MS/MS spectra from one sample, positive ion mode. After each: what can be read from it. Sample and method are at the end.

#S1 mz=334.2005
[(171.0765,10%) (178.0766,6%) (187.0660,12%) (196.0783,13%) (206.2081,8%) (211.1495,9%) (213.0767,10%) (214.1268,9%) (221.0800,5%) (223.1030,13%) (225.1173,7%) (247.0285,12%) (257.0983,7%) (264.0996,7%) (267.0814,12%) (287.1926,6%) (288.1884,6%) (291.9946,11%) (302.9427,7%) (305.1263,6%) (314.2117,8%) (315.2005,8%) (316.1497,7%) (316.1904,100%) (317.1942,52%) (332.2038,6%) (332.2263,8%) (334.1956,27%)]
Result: Ion formula probably C19H28NO4+. Some main peaks are unassigned, so the spectrum may be mixed. It comes off at 200 s.

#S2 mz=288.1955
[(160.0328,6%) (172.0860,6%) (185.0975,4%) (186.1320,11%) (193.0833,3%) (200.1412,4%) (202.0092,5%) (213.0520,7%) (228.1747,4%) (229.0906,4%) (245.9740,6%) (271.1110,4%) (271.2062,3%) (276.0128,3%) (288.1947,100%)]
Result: Ion formula probably C18H26NO2+. A better scan would help confirm this. It comes off at 221 s.

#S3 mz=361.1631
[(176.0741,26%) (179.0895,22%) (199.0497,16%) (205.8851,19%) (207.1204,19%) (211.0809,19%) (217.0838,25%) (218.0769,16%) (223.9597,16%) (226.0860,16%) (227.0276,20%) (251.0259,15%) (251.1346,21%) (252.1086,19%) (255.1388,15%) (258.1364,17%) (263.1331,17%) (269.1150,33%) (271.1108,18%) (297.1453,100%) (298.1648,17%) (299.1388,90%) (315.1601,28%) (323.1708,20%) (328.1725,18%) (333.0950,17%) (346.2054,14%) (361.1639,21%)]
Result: Ion formula C20H25O6+; adduct and structure open. A better scan would help confirm this. Some main peaks are unassigned, so the spectrum may be mixed. It comes off at 228 s.

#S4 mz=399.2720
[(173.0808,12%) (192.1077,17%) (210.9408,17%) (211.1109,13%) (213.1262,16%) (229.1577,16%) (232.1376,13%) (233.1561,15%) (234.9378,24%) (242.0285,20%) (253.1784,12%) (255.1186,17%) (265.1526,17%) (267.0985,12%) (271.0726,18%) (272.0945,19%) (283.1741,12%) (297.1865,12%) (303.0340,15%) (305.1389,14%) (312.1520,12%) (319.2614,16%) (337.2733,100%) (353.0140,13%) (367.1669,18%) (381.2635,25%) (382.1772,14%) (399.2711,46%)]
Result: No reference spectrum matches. Tentative formulas, best first: C22H39O6+ (26% of fragment height). It comes off at 230 s.

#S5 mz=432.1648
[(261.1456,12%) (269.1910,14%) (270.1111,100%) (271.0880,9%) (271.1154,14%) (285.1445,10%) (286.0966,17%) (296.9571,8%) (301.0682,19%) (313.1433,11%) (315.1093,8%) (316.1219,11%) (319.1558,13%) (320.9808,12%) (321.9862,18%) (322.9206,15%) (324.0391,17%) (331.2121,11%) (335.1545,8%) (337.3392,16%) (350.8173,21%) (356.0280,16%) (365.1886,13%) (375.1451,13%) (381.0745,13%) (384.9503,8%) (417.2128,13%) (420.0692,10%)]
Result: Ion formula probably C22H26NO8+. It comes off at 236 s.

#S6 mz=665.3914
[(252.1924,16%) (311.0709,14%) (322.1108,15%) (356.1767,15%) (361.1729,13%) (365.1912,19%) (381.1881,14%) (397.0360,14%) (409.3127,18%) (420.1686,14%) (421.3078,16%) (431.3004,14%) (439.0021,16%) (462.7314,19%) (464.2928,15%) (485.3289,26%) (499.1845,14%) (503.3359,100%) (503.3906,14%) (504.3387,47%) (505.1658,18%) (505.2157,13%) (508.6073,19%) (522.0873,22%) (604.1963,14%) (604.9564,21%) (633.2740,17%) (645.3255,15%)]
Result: Ion formula probably C36H57O11+. A better scan would help confirm this. Some main peaks are unassigned, so the spectrum may be mixed. It comes off at 242 s.

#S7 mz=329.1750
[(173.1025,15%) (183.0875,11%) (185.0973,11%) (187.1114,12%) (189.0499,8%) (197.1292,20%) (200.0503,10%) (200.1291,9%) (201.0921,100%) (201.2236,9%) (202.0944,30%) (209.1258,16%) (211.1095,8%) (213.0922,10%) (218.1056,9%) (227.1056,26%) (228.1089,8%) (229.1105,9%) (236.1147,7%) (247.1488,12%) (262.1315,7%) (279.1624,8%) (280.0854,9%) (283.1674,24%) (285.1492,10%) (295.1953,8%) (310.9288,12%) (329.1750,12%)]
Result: C20H25O4+; most likely C20H24O4 as [M+H]+. No structure assigned. It comes off at 255 s.

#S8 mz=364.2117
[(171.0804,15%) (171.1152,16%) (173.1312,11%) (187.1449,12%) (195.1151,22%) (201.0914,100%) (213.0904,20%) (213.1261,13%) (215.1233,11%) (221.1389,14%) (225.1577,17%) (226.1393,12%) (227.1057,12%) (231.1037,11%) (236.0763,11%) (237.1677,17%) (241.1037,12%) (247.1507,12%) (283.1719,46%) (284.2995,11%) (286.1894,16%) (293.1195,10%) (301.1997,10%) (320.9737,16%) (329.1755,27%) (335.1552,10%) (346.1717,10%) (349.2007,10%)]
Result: C20H30NO5+; most likely C20H26O5 as [M+NH4]+. No structure assigned. It comes off at 256 s.

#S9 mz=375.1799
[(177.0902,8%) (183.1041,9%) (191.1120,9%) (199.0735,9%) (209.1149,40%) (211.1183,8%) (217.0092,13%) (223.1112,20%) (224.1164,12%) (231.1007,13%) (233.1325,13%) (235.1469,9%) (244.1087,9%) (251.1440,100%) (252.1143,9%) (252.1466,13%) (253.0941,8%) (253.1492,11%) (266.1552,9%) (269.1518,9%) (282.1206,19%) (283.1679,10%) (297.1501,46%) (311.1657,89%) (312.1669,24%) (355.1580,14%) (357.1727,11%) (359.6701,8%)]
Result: C21H27O6+; most likely C21H26O6 as [M+H]+. No structure assigned. It comes off at 257 s.

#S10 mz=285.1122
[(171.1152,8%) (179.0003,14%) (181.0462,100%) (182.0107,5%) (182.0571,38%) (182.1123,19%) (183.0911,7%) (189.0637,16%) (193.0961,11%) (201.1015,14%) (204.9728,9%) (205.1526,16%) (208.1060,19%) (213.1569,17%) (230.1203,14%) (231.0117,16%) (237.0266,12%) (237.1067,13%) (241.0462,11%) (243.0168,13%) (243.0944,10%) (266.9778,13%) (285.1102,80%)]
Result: Ion formula probably C17H17O4+. A better scan would help confirm this. Some main peaks are unassigned, so the spectrum may be mixed. It comes off at 260 s.

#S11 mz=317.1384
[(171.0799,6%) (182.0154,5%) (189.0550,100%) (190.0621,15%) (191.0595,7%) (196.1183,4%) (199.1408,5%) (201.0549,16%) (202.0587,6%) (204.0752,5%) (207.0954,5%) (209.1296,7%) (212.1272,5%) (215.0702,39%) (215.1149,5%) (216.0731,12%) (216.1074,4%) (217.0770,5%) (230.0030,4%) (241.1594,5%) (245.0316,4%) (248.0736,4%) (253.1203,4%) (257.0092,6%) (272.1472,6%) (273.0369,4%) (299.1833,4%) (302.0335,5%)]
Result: C18H21O5+; most likely C18H20O5 as [M+H]+. No structure assigned. A better scan would help confirm this. Confidence 0.75. It comes off at 274 s.
Possible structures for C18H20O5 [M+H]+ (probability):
- CC(=O)OC(CC=C(C)C)c1coc(-c2cc(O)ccc2O)c1 11%
- other 89%
Assigned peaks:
- 215.0702 = C13H11O3+
- 201.0549 = C12H9O3+
- 190.0621 = C11H10O3+•
- 189.0550 = C11H9O3+
- 171.0799 = C12H11O+

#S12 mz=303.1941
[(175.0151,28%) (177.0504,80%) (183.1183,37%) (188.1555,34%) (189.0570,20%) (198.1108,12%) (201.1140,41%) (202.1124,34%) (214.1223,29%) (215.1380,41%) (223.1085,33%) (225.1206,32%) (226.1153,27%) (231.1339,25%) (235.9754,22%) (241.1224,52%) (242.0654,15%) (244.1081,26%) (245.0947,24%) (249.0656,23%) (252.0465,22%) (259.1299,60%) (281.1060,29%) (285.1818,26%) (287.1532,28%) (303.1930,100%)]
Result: Ion formula probably C19H27O3+. A better scan would help confirm this. It comes off at 285 s.

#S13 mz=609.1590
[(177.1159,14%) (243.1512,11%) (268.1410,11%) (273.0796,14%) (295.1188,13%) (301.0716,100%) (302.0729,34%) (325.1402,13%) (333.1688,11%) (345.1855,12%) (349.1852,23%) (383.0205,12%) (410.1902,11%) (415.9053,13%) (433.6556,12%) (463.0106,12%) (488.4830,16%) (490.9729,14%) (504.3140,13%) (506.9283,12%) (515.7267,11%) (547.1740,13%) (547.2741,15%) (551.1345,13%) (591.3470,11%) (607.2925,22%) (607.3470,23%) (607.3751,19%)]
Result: Ion formula probably C31H29O13+. Some main peaks are unassigned, so the spectrum may be mixed. It comes off at 288 s.

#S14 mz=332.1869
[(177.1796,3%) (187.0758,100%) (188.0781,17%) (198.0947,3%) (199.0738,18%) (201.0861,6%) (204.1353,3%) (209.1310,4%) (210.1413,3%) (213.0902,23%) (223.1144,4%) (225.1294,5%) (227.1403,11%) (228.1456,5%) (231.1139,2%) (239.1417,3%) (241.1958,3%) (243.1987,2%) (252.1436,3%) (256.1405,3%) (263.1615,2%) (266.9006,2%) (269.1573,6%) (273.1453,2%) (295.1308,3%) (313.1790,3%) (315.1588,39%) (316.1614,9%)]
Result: C19H26NO4+; most likely C19H22O4 as [M+NH4]+. No structure assigned. Confidence 0.85. It comes off at 299 s.
Possible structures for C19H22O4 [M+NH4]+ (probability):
- CC(=O)c1ccc2c(c1)C(=O)CC1C(C)(C(=O)O)CCCC21C 47%
- other 53%
Assigned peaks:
- 315.1588 = C19H23O4+ (loss of NH3)
- 213.0902 = C14H13O2+
- 187.0758 = C12H11O2+

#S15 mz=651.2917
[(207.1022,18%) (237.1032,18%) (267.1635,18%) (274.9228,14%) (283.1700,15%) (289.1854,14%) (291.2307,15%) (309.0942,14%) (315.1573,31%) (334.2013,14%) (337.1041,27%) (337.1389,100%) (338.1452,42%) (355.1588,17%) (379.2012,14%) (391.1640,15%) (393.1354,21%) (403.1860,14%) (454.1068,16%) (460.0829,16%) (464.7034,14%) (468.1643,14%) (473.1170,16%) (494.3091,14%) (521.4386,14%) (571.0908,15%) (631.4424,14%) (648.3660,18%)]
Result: Ion formula probably C38H44NaO8+. A better scan would help confirm this. It comes off at 300 s.

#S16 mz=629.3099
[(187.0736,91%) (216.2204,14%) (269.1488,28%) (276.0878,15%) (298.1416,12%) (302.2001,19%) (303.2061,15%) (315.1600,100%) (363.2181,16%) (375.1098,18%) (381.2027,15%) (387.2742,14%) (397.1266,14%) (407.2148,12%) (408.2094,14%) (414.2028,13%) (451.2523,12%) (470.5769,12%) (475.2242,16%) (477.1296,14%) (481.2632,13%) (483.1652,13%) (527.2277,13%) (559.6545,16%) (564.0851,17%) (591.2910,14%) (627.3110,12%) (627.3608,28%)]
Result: Ion formula C38H45O8+; adduct and structure open. A better scan would help confirm this. It comes off at 300 s.

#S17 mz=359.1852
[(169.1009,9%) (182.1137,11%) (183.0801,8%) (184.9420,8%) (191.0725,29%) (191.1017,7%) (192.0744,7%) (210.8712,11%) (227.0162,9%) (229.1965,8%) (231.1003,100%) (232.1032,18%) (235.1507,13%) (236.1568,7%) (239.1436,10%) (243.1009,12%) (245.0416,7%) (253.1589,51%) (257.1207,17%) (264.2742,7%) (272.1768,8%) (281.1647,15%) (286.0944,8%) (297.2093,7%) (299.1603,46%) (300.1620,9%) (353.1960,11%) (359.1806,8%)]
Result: Ion formula C21H27O5+; adduct and structure open. A better scan would help confirm this. Some main peaks are unassigned, so the spectrum may be mixed. It comes off at 334 s.

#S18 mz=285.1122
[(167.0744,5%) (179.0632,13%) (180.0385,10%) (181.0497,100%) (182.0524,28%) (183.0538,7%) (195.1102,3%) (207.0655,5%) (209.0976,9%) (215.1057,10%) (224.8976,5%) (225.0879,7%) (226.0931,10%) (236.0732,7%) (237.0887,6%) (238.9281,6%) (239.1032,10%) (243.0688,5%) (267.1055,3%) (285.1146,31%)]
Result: C17H17O4+; most likely C17H16O4 as [M+H]+. No structure assigned. Confidence 0.87. It comes off at 364 s.
Assigned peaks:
- 285.1146 = C17H17O4+ precursor
- 215.1057 = C14H15O2+ (loss of C3H2O2)
- 207.0655 = C11H11O4+ (loss of C6H6)
- 181.0497 = C9H9O4+

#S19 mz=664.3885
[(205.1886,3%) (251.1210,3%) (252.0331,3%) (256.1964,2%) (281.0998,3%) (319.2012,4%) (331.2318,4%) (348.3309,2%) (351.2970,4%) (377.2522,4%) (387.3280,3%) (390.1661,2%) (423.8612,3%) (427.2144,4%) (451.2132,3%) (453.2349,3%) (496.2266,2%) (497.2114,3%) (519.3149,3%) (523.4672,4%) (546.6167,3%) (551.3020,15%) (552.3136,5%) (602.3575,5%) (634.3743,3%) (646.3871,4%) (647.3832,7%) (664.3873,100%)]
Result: Ion formula probably C31H55N5NaO9+. A better scan would help confirm this. Confidence 0.82. It comes off at 384 s.
Possible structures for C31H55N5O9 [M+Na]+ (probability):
- Stephensiolide D, CCCCCCCCCC(=O)NC1C(=O)NC(CO)C(=O)NC(CO)C(=O)NC(C(C)C)C(=O)NC(C(C)CC)C(=O)OC1C 26%
- CCCCCCC1OC(=O)CN=C(O)C(C(C)O)N=C(O)C(CO)N=C(O)C(C(C)C)N=C(O)C(CC(C)C)N(C)C(=O)C1C 6%
- CCCCCCC1OC(=O)CNC(=O)C(C(C)O)NC(=O)C(CO)NC(=O)C(C(C)CC)NC(=O)C(CC(C)C)NC(=O)C1C 4%
- other 64%
Assigned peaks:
- 664.3873 = C31H55N5NaO9+ precursor
- 647.3832 = C31H54N5NaO8+•
- 551.3020 = C25H44N4NaO8+
- 453.2349 = C21H33N4O7+
- 427.2144 = C17H32N4NaO7+
- 390.1661 = C19H27NaO7+•
- 331.2318 = C13H32N4NaO4+
- 319.2012 = C18H27N2O3+

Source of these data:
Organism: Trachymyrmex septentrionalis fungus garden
Mass spectrometer: maXis
Run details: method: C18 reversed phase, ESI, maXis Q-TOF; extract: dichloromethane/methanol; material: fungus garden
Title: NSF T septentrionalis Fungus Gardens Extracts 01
